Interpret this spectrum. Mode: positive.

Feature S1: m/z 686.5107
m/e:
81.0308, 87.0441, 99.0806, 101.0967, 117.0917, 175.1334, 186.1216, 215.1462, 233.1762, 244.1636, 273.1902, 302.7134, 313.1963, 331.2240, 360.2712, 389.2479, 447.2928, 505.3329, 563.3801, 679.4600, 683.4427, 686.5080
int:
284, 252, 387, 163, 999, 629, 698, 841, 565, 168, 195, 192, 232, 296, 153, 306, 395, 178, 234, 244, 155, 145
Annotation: Small ions: 117.0917 C6H13O2+, 99.0806 C6H11O+, 87.0441 C4H7O2+. No confident formula. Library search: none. RT = 8.0 min

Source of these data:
Organism: Homo sapiens
Instrument: maXis
Run details: material: feces
Data set: Danone fermentation study
